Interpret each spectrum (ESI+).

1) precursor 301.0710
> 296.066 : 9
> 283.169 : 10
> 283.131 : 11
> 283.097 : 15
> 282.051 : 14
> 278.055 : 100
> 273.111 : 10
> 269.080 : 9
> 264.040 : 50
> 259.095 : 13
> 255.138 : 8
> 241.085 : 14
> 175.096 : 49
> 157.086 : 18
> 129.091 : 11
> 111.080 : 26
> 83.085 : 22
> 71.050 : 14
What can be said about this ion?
Ion formula probably C16H13O6+. This scan alone may not settle the call. Eluted at 367 s.

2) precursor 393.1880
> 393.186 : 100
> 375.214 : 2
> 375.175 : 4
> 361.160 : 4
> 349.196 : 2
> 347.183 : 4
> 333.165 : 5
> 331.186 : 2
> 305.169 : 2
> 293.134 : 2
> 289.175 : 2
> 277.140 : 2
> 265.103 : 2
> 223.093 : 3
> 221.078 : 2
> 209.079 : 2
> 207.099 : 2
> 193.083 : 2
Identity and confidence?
Ion formula probably C19H30NaO7+. Eluted at 376 s.
Peak assignments: 193.083: C9H14NaO3+; 207.099: C10H16NaO3+; 209.079: C11H13O4+; 221.078: C10H14NaO4+; 223.093: C10H16NaO4+; 265.103: C12H18NaO5+; 277.140: C14H22NaO4+; 293.134: C14H22NaO5+; 347.183: C18H28NaO5+ loss of CH2O2; 361.160: C18H26NaO6+ loss of CH4O; 393.186: precursor

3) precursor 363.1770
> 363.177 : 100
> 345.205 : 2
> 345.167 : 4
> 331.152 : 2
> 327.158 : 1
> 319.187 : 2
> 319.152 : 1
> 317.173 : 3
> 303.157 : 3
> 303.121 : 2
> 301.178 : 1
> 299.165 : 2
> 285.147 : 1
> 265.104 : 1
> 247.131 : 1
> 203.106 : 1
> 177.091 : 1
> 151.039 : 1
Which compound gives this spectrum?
Ion formula probably C18H28NaO6+. Eluted at 374 s.

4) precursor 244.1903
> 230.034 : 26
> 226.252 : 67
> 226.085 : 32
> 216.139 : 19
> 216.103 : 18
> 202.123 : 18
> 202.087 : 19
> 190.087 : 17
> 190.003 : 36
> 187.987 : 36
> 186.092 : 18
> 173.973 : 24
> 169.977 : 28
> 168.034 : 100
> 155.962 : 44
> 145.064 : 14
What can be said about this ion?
Ion formula probably C13H26NO3+. This scan alone may not settle the call. Eluted at 383 s.

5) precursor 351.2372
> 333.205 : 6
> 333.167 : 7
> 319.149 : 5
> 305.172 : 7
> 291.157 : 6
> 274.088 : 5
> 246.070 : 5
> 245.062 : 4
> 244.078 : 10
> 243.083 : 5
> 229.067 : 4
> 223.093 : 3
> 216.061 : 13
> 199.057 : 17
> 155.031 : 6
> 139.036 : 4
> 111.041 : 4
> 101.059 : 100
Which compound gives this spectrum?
Likely formula C17H34O7 ([M+H]+, ion C17H35O7+). This scan alone may not settle the call. Eluted at 392 s.
Peak assignments: 101.059: C5H9O2+

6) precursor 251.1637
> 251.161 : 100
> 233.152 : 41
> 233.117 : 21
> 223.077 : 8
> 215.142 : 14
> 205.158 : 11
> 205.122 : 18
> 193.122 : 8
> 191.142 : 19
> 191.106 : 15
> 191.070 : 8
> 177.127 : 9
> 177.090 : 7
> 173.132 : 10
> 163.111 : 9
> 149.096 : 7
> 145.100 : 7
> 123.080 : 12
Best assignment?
Losses from the precursor: H2O to 233.152, 2 H2O to 215.142, C2H6O to 205.122, C2H4O2 to 191.142. Low-mass fragments fit 173.132 C13H17+, 163.111 C11H15O+, 149.096 C10H13O+, 145.100 C11H13+, 123.080 C8H11O+. Eluted at 360 s.

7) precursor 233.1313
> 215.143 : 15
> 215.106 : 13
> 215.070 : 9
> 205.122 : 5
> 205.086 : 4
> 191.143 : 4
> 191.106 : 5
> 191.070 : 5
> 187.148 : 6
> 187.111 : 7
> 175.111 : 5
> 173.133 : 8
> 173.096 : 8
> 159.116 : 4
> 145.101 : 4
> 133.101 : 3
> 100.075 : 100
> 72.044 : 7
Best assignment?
Ion formula probably C18H17+. Possibly formed in the source. Eluted at 386 s.

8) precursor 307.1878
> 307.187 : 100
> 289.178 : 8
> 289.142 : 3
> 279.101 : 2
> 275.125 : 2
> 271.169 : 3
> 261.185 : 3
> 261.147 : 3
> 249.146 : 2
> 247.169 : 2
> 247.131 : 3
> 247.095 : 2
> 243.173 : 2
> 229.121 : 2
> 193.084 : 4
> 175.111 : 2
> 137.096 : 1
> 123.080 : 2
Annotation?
Ion formula probably C16H28NaO4+. This ion alone may not settle the call. Eluted at 394 s.

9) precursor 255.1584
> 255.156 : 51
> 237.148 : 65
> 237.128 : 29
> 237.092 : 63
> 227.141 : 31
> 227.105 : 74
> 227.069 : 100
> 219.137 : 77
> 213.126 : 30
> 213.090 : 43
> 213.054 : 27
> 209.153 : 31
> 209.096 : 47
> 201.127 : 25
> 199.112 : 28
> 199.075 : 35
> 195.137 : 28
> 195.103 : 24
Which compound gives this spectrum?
Composition C14H23O4+; not identified further. This scan alone may not settle the call. Eluted at 364 s.

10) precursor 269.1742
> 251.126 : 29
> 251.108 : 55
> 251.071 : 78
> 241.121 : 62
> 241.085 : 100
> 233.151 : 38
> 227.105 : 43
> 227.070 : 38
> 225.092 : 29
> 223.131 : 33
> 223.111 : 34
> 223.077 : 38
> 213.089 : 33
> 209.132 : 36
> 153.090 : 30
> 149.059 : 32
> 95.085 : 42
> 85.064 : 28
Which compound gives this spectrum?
Composition C15H25O4+; not identified further. This scan alone may not settle the call. Eluted at 357 s.

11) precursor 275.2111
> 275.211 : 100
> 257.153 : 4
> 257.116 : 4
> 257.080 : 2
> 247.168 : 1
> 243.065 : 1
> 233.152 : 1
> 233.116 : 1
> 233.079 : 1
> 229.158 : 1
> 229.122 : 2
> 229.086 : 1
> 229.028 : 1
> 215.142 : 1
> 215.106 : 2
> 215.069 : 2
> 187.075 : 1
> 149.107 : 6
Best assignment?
Likely formula C17H26N2O ([M+H]+, ion C17H27N2O+). Eluted at 360 s.

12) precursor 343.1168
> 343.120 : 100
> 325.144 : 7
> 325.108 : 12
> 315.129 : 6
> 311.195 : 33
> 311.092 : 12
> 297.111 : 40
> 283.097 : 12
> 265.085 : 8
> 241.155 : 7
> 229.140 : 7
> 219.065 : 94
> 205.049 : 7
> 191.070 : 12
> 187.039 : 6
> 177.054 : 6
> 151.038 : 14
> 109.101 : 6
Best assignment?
Losses from the precursor: CH2O2 to 297.111, C2H4O2 to 283.097. Low-mass fragments fit 109.101 C8H13+. Eluted at 373 s.

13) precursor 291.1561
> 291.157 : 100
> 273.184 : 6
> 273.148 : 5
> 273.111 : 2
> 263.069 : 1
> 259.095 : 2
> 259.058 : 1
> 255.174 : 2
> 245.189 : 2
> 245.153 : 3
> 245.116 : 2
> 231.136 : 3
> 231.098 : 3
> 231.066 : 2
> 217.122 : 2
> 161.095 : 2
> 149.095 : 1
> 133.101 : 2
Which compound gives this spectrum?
Composition C15H24NaO4+; not identified further. This ion alone may not settle the call. Eluted at 395 s.

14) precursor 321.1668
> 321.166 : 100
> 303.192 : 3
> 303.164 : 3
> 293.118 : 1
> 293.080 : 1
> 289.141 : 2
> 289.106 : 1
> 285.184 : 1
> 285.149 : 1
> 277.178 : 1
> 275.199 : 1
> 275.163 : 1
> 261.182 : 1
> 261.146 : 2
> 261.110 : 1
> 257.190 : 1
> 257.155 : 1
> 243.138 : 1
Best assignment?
Likely formula C16H26O5 ([M+Na]+, ion C16H26NaO5+). Eluted at 400 s.

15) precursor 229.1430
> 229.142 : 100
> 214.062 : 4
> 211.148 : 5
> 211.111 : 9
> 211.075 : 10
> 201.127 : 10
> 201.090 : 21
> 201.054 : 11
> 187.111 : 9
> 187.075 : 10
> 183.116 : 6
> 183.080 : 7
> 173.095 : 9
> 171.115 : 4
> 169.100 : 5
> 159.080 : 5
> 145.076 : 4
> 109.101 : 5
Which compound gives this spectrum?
Composition C12H21O4+; not identified further. This scan alone may not settle the call. Eluted at 356 s.

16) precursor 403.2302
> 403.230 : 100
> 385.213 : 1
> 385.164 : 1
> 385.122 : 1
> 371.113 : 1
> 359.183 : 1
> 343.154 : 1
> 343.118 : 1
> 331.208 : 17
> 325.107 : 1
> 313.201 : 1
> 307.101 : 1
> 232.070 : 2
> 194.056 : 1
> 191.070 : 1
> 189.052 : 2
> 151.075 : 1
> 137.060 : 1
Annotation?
Composition C18H36NaO8+; not identified further. This scan alone may not settle the call. Eluted at 352 s.
Peak assignments: 137.060: C8H9O2+; 331.208: C15H32NaO6+ loss of C3H4O2; 403.230: precursor

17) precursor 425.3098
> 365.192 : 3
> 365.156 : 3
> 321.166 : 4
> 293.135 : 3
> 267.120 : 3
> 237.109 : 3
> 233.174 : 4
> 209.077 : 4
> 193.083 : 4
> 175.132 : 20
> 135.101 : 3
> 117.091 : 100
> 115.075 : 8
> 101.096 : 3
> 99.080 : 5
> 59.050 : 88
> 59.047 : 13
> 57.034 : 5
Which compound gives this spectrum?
Tentatively PPG (7), CC(O)COC(C)COC(C)COC(C)COC(C)COC(C)COC(C)CO (C21H44O8, [M+H]+). Class: Organooxygen compounds. Eluted at 390 s.
Structure candidates for C21H44O8 [M+H]+, most likely first: 0.66 PPG (7), CC(O)COC(C)COC(C)COC(C)COC(C)COC(C)COC(C)CO; 0.34 other
Peak assignments: 57.034: C3H5O+; 59.050: C3H7O+; 99.080: C6H11O+; 115.075: C6H11O2+; 117.091: C6H13O2+; 175.132: C9H19O3+; 233.174: C12H25O4+

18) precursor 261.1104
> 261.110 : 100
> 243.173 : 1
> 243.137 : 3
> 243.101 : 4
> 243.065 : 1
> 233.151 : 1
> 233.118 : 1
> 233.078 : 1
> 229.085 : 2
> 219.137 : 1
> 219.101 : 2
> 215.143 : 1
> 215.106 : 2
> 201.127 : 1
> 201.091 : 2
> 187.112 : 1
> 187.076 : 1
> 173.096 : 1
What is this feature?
Losses from the precursor: C2H4 to 233.078, CH4O to 229.085. Eluted at 396 s.

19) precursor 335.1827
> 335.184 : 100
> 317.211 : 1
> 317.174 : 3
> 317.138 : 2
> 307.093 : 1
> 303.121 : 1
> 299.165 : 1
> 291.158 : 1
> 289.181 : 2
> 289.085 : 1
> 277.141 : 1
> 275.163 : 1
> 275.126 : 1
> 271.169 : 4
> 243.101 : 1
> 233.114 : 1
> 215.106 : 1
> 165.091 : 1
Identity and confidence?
Ion formula probably C17H28NaO5+. This ion alone may not settle the call. Eluted at 376 s.

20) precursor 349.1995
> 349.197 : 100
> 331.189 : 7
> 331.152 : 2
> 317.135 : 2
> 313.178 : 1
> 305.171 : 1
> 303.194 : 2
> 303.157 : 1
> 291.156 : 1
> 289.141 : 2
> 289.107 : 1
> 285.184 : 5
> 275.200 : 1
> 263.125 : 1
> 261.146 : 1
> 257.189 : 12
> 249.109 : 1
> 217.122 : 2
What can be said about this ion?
Ranked ion formulas (unconfirmed): C20H29O5+ 0.89. The first would be C20H28O5 as [M+H]+. Under C20H29O5+: fragment formulas: 331.189 C20H27O4+, 313.178 C20H25O3+, 303.194 C19H27O3+, 285.184 C19H25O2+, 275.200 C18H27O2+, 257.189 C18H25O+, 217.122 C14H17O2+. Losses from the precursor: H2O to 331.189, CH2O2 to 303.194, CH2O2 + H2O to 285.184, C2H2O3 to 275.200. Eluted at 397 s.

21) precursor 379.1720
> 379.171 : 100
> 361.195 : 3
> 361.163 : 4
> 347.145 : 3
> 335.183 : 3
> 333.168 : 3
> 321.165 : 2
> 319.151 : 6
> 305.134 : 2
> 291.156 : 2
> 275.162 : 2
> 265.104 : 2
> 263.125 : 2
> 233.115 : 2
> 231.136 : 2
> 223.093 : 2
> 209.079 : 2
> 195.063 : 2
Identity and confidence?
Ion formula probably C18H28NaO7+. Eluted at 353 s.
Peak assignments: 195.063: C8H12NaO4+; 209.079: C11H13O4+; 223.093: C10H16NaO4+; 231.136: C15H19O2+; 233.115: C14H17O3+; 263.125: C13H20NaO4+; 265.104: C12H18NaO5+; 291.156: C15H24NaO4+ loss of C3H4O3; 305.134: C15H22NaO5+ loss of C3H6O2; 319.151: C16H24NaO5+ loss of C2H4O2; 335.183: C17H28NaO5+ loss of CO2; 347.145: C17H24NaO6+ loss of CH4O; 379.171: precursor

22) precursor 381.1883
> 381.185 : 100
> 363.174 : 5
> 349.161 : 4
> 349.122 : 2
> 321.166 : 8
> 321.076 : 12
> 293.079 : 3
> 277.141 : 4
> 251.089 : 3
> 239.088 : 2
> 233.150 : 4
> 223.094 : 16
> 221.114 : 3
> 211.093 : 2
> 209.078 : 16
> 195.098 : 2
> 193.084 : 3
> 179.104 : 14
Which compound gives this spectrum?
Likely formula C18H30O7 ([M+Na]+, ion C18H30NaO7+). This scan alone may not settle the call. Eluted at 378 s.
Peak assignments: 179.104: C9H16NaO2+; 193.084: C9H14NaO3+; 195.098: C9H16NaO3+; 209.078: C9H14NaO4+; 211.093: C9H16NaO4+; 221.114: C11H18NaO3+; 223.094: C10H16NaO4+; 233.150: C13H22NaO2+; 239.088: C10H16NaO5+; 321.166: C16H26NaO5+ loss of C2H4O2; 349.161: C17H26NaO6+ loss of CH4O; 381.185: precursor

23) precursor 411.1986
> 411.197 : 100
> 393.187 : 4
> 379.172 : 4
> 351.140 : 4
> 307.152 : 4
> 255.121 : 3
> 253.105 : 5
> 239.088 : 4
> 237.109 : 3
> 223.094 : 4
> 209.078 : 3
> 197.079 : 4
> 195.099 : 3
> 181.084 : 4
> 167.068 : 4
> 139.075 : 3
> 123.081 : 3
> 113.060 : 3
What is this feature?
Ion formula probably C19H32NaO8+. This scan alone may not settle the call. Eluted at 378 s.
Peak assignments: 113.060: C6H9O2+; 123.081: C8H11O+; 139.075: C8H11O2+; 167.068: C7H12NaO3+; 195.099: C9H16NaO3+; 197.079: C8H14NaO4+; 209.078: C9H14NaO4+; 237.109: C11H18NaO4+; 239.088: C10H16NaO5+; 253.105: C11H18NaO5+; 351.140: C16H24NaO7+ loss of C3H8O; 379.172: C18H28NaO7+ loss of CH4O; 393.187: C19H30NaO7+ loss of H2O; 411.197: precursor

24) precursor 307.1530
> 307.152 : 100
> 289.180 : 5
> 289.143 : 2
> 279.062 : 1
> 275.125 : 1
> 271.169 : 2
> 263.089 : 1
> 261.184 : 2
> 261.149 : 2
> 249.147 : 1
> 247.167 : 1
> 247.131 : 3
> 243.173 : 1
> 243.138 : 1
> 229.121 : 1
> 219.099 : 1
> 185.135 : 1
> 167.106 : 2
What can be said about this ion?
Composition C17H23O5+; not identified further. This scan alone may not settle the call. Eluted at 365 s.
Peak assignments: 167.106: C10H15O2+; 229.121: C15H17O2+ loss of C2H6O3; 243.138: C16H19O2+ loss of CH2O2 + H2O; 247.131: C15H19O3+ loss of C2H4O2; 261.149: C16H21O3+ loss of CH2O2; 289.143: C17H21O4+ loss of H2O; 307.152: precursor

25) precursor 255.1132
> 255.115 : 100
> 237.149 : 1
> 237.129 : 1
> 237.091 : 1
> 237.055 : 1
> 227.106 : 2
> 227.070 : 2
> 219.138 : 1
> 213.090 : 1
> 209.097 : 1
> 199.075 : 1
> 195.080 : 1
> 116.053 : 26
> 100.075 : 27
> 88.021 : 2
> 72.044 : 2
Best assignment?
Low-mass fragments fit 100.075 C5H10NO+, 72.044 C3H6NO+. Eluted at 384 s.

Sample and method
Source given for the study: environmental samples
Instrument: LTQ Orbitrap Elite
Material: sea spray aerosol on filter
Dataset: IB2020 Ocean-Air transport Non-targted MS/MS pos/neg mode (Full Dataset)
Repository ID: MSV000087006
